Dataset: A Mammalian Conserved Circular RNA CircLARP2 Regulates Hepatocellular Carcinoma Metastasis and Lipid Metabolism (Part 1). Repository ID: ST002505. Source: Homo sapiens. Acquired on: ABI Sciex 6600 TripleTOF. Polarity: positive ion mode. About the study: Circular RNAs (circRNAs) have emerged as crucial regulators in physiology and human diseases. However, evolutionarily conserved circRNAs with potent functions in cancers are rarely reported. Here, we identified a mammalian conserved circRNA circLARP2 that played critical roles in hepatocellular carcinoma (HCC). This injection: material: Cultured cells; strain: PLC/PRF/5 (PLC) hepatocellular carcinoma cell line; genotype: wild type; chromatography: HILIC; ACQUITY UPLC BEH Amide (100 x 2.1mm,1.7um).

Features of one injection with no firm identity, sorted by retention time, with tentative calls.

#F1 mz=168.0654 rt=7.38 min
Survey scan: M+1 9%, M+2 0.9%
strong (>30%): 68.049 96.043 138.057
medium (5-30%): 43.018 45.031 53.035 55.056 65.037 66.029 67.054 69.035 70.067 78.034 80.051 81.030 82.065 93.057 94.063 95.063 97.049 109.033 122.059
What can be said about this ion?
Composition C8H10NO3+; not identified further.

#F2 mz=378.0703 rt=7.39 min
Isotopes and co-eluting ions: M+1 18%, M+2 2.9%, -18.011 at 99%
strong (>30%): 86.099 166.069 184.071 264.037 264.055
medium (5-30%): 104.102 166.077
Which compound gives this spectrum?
Tentative formulas, best first: C17H14F2N3O3S+ (score 0.08, explains 78%). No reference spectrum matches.

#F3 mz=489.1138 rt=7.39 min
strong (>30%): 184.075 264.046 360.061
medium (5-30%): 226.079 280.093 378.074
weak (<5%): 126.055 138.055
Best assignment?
Ion formula probably C14H27N4O11P2+. This ion alone may not settle the call.
Assigned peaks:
  m/z 126.055 C6H8NO2+
  m/z 138.055 C7H8NO2+

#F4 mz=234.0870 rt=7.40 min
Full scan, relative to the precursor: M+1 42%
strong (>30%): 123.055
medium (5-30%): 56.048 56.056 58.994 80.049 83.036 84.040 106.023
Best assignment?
Small ions: 80.049 C5H6N+. Formula: undetermined. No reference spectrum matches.

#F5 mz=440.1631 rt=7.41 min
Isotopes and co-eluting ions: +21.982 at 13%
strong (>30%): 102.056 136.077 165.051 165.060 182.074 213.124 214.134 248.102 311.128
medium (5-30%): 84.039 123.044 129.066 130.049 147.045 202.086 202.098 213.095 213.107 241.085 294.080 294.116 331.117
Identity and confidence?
Likely formula C19H25N3O9 ([M+H]+, ion C19H26N3O9+). A better scan would help confirm this.
Assigned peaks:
  m/z 102.056 C4H8NO2+
  m/z 123.044 C7H7O2+
  m/z 129.066 C5H9N2O2+
  m/z 130.049 C5H8NO3+
  m/z 147.045 C9H7O2+
  m/z 165.051 C4H9N2O5+
  m/z 202.086 C12H12NO2+
  m/z 202.098 C11H12N3O+
  m/z 213.107 C6H17N2O6+
  m/z 213.124 C10H17N2O3+
  m/z 214.134 C13H16N3+
  m/z 241.085 C15H13O3+ (C4H13N3O6 lost)
  m/z 248.102 C12H14N3O3+ (C7H12O6 lost)
  m/z 294.080 C10H16NO9+ (C9H10N2 lost)
  m/z 294.116 C11H20NO8+ (C8H6N2O lost)
  m/z 331.117 C18H19O6+ (CH7N3O3 lost)
Possible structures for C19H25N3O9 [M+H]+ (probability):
  Glu-Glu-Tyr, NC(CCC(=O)O)C(=O)NC(CCC(=O)O)C(=O)NC(Cc1ccc(O)cc1)C(=O)O: 0.10
  NC(CCC(=O)NC(CCC(=O)O)C(=O)NC(Cc1ccc(O)cc1)C(=O)O)C(=O)O (in silico): 0.04
  NC(CCC(=O)NC(CCC(=O)NC(Cc1ccc(O)cc1)C(=O)O)C(=O)O)C(=O)O (in silico): 0.03
  not listed: 0.83

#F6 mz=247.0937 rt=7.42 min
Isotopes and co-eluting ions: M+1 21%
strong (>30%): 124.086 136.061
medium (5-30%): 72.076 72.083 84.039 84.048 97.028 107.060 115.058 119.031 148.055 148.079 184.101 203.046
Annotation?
Composition C10H11N6O2+; not identified further. A better scan would help confirm this.
Assigned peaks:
  m/z 97.028 C5H5O2+ (C5H6N6 lost)
  m/z 107.060 C6H7N2+ (C4H4N4O2 lost)
  m/z 136.061 C5H6N5+ (C5H5NO2 lost)
Possible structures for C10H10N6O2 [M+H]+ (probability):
  Nc1ncnc2c1ncn2C1CCC(=O)NC1=O (in silico): 0.08
  O=C1CCC(C(=O)Nc2ncnc3nc[nH]c23)N1 (in silico): 0.04
  not listed: 0.88

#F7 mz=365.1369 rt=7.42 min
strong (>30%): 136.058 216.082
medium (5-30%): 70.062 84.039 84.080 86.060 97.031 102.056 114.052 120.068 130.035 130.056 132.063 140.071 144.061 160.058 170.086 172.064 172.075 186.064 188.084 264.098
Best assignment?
Small ions: 140.071 C7H10NO2+, 102.056 C4H8NO2+, 86.060 C4H8NO+, 84.080 C5H10N+. Formula: undetermined. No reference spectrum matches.

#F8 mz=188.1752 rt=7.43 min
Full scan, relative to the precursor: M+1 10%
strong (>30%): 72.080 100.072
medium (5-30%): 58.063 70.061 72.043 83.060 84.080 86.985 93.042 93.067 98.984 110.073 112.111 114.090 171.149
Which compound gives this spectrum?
Composition C9H22N3O+; not identified further. A better scan would help confirm this. Much of the strong signal is not assigned to this ion.

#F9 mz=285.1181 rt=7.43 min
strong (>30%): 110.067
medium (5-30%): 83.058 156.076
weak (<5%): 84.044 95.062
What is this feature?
Ion formula probably C11H17N4O5+. The call may need more than this one scan.

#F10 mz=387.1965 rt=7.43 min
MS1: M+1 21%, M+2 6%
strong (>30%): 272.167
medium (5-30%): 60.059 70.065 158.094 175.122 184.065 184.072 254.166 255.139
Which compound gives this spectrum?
Composition C15H27N6O6+; not identified further.

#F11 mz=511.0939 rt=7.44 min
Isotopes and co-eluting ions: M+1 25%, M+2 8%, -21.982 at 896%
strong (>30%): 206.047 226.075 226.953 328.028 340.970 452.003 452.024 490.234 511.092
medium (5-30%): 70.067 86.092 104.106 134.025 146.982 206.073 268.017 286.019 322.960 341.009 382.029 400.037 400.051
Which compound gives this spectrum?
[M+Na]+ of C14H26N4O11P2; best candidate, uncertain: Citicoline, C[N+](C)(C)CCOP(=O)(O)OP(=O)([O-])OCC1OC(n2ccc(N)nc2=O)C(O)C1O.
Assigned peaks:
  m/z 452.024 C11H17N3NaO11P2+ (C3H9N lost)
  m/z 511.092 C14H26N4NaO11P2+ (precursor)
Possible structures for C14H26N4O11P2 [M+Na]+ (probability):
  Citicoline, C[N+](C)(C)CCOP(=O)(O)OP(=O)([O-])OCC1OC(n2ccc(N)nc2=O)C(O)C1O: 0.56
  not listed: 0.44

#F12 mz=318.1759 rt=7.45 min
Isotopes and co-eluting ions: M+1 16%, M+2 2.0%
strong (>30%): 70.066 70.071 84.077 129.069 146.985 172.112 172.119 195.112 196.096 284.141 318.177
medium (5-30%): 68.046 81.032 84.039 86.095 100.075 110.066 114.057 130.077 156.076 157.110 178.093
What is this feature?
Neutral losses: C6H10O4 to 172.119. Small ions: 70.066 C4H8N+. Often a marker: 70.066 (proline immonium); isomers are possible. Formula: undetermined. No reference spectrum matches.

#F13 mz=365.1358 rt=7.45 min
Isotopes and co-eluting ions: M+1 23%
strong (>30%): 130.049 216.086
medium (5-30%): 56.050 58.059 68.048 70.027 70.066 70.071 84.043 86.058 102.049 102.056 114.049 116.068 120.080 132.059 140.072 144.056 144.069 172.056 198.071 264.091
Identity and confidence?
Small ions: 140.072 C7H10NO2+, 102.056 C4H8NO2+, 70.066 C4H8N+, 56.050 C3H6N+. Often a marker: 70.066 (proline immonium); isomers are possible. Formula: undetermined. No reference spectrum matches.

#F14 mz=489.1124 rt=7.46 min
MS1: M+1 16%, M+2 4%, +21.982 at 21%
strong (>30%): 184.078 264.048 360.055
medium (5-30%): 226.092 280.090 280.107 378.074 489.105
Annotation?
Ion formula probably C14H27N4O11P2+. This ion alone may not settle the call.

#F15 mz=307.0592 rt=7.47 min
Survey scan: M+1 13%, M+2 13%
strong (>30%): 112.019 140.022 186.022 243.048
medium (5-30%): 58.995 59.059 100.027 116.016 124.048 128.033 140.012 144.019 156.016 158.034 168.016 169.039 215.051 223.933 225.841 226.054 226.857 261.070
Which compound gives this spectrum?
Likely formula C10H14N2O7S ([M+H]+, ion C10H15N2O7S+). Likely class: Carboxylic acids and derivatives. A better scan would help confirm this.
Assigned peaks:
  m/z 58.995 C2H3S+
  m/z 59.059 C2H7N2+
  m/z 116.016 C4H6NOS+ (C6H9NO6 lost)
  m/z 128.033 C5H6NO3+ (C5H9NO4S lost)
  m/z 186.022 C7H8NO3S+ (C3H7NO4 lost)
  m/z 243.048 C10H11O7+ (H4N2S lost)
  m/z 261.070 C9H13N2O7+ (CH2S lost)

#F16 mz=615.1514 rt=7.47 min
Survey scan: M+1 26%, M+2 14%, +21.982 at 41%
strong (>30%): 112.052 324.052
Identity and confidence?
[M+H]+ of C20H31N4O16P; best candidate, uncertain: CMP-N-acetyl-beta-neuraminate, CC(=O)NC1C(O)CC(OP(=O)(O)OCC2OC(n3ccc(N)nc3=O)C(O)C2O)(C(=O)O)OC1C(O)C(O)CO.
Possible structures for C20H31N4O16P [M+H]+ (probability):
  CMP-N-acetyl-beta-neuraminate, CC(=O)NC1C(O)CC(OP(=O)(O)OCC2OC(n3ccc(N)nc3=O)C(O)C2O)(C(=O)O)OC1C(O)C(O)CO: 0.65
  not listed: 0.35

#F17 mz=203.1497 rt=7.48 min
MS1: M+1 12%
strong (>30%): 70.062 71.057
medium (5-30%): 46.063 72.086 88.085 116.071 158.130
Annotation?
Composition C8H19N4O2+; not identified further. A better scan would help confirm this. Much of the strong signal is not assigned to this ion.

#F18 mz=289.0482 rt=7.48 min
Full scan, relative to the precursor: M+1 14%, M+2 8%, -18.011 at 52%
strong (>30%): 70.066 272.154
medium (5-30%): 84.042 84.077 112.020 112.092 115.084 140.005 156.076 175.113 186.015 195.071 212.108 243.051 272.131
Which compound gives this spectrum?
Composition C10H13N2O6S+; not identified further. This ion alone may not settle the call.

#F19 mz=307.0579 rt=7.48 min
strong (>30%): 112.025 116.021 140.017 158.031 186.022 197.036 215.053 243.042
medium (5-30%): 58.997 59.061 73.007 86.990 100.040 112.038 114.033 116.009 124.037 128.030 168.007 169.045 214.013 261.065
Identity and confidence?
Likely formula C10H14N2O7S ([M+H]+, ion C10H15N2O7S+). Likely class: Carboxylic acids and derivatives. A better scan would help confirm this.
Assigned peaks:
  m/z 59.061 C2H7N2+
  m/z 86.990 C3H3OS+
  m/z 100.040 C4H6NO2+
  m/z 112.025 CH6NO5+ (C9H9NO2S lost)
  m/z 112.038 C5H6NO2+ (C5H9NO5S lost)
  m/z 140.017 C6H6NOS+ (C4H9NO6 lost)
  m/z 158.031 C2H8NO7+ (C8H7NS lost)
  m/z 169.045 C3H9N2O6+ (C7H6OS lost)
  m/z 186.022 C7H8NO3S+ (C3H7NO4 lost)
  m/z 197.036 C8H9N2O2S+ (C2H6O5 lost)
  m/z 243.042 C9H11N2O4S+ (CH2O2 + H2O lost)

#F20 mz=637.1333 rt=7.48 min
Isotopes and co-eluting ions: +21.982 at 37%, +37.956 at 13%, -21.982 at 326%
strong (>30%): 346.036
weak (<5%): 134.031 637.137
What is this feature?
[M+Na]+ of C20H31N4O16P, probably CMP-N-acetyl-beta-neuraminate, CC(=O)NC1C(O)CC(OP(=O)(O)OCC2OC(n3ccc(N)nc3=O)C(O)C2O)(C(=O)O)OC1C(O)C(O)CO. Likely class: Pyrimidine nucleotides.
Assigned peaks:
  m/z 134.031 C4H5N3NaO+
  m/z 637.137 C20H31N4NaO16P+ (precursor)
Possible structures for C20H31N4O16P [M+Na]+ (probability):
  CMP-N-acetyl-beta-neuraminate, CC(=O)NC1C(O)CC(OP(=O)(O)OCC2OC(n3ccc(N)nc3=O)C(O)C2O)(C(=O)O)OC1C(O)C(O)CO: 0.78
  not listed: 0.22

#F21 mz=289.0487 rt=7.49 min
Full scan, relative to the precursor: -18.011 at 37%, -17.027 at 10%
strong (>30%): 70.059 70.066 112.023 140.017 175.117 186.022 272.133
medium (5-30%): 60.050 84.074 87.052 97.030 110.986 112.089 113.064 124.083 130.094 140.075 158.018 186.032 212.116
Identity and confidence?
Composition C10H13N2O6S+; not identified further. This ion alone may not settle the call.

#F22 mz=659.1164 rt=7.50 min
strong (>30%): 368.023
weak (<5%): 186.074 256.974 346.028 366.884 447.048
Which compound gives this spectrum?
Tentative formulas, best first: C18H28N4NaO21+ (score 0.08, explains 100%). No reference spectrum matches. The spectrum may be mixed.
